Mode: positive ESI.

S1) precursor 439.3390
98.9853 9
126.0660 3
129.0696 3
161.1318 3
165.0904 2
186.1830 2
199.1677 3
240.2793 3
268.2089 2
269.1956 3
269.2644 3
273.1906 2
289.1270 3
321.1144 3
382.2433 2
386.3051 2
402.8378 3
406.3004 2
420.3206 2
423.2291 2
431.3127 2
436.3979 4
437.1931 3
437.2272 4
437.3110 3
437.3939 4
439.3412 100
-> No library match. Formula: undetermined. Small ions: 161.1318 C12H17+, 129.0696 C10H9+, 126.0660 C5H8N3O+. RT = 494 s

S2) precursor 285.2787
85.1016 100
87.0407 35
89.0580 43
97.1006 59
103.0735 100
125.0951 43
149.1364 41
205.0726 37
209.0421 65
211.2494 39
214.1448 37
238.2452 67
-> Tentatively the lipid FA 18:0 (C18H36O2, [M+H]+). RT = 494 s

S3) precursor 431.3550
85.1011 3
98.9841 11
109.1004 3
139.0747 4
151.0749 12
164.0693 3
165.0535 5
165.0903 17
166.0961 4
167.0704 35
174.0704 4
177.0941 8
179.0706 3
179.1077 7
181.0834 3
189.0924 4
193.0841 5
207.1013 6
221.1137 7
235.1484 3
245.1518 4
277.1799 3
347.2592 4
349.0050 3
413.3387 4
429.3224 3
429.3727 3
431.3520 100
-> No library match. Tentative formulas, best first: C25H51O3S+ (56% of fragment height). Small ions: 167.0704 C9H11O3+, 109.1004 C8H13+, 85.1011 C6H13+. RT = 494 s

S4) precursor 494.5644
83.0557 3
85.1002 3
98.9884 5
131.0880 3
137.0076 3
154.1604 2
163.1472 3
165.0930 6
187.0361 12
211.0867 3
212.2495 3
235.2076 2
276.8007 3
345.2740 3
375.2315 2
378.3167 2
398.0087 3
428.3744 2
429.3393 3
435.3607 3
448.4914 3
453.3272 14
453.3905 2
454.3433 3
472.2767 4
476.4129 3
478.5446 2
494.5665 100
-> Tentative composition C34H72N+. This scan alone may not settle the call. RT = 496 s

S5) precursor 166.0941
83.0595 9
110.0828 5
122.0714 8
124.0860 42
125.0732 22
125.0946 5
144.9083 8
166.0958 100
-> Tentative composition C6H13N3NaO+. This scan alone may not settle the call. RT = 498 s.
Peak formulas, by exact mass: 83.0595 = C4H7N2+ | 124.0860 = C6H10N3+ | 166.0958 = C6H13N3NaO+ (precursor)

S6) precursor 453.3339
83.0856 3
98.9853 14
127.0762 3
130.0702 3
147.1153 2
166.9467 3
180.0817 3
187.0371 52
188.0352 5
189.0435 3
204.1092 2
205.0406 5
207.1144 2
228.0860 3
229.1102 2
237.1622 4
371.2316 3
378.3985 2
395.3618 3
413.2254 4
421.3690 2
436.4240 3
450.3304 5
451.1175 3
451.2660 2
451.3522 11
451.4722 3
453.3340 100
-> Tentative composition C28H46NaO3+. Another ion of the same compound would help confirm this. RT = 499 s.
Peak formulas, by exact mass: 83.0856 = C6H11+ | 187.0371 = C9H8NaO3+ | 237.1622 = C18H21+ | 453.3340 = C28H46NaO3+ (precursor)

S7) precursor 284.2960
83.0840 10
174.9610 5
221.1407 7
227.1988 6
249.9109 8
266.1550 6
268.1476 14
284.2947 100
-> Ion formula C18H38NO+; adduct and structure open. This scan alone may not settle the call. RT = 501 s

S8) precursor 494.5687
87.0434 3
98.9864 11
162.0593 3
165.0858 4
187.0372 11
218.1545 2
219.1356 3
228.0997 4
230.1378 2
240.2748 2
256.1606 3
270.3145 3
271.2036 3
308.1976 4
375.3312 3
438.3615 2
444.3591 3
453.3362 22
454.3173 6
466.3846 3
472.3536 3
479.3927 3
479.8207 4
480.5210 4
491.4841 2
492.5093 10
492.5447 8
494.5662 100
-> Tentative composition C34H72N+. This scan alone may not settle the call. RT = 501 s

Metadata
Source: Homo sapiens
Mass spectrometer: maXis
Study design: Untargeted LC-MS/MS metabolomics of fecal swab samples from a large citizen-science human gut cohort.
Material: feces
Extract: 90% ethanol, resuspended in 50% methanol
Clinical group: unhealthy (not otherwise specified)
Title: AmericanGut3K dataset
MassIVE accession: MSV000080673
